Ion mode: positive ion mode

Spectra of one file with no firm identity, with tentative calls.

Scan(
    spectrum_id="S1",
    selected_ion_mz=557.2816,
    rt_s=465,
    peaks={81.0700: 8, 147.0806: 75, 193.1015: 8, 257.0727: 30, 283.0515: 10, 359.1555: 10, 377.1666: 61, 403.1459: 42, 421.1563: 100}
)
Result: Candidate ion formulas, none certain: C34H38FN2O4+ (100% of fragment height); C25H41N4O10+ (100% of fragment height); C35H42O4P+ (100% of fragment height). If right, neutral C34H37FN2O4, [M+H]+. Under C34H38FN2O4+: peaks explained: 421.1563 C24H22FN2O4+, 403.1459 C24H20FN2O3+, 377.1666 C23H22FN2O2+, 359.1555 C23H20FN2O+, 283.0515 C15H8FN2O3+, 257.0727 C14H10FN2O2+, 147.0806 C10H11O+, 81.0700 C6H9+. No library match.

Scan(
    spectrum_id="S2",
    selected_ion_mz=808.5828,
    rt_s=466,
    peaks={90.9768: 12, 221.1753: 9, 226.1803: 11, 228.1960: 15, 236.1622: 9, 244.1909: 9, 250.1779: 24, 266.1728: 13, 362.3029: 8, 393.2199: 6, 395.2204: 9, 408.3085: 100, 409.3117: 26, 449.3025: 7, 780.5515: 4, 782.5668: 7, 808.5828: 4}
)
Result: Best ion formula, uncertain: C44H84NNaO8P+. A better scan would help confirm this.
Peaks: 808.5828: C44H84NNaO8P+ (precursor); 782.5668: C42H82NNaO8P+; 780.5515: C42H80NNaO8P+; 449.3025: C23H46O6P+; 408.3085: C22H43NNaO4+; 362.3029: C21H41NNaO2+; 266.1728: C13H25NNaO3+; 250.1779: C13H25NNaO2+; 244.1909: C13H26NO3+; 236.1622: C12H23NNaO2+; 228.1960: C13H26NO2+; 226.1803: C13H24NO2+; 221.1753: C11H25O4+

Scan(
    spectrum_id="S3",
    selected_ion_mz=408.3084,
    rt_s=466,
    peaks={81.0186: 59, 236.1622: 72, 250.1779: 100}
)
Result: Best ion formula, uncertain: C22H43NNaO4+.
Peaks: 250.1779: C13H25NNaO2+; 236.1622: C12H23NNaO2+; 81.0186: CH5O4+
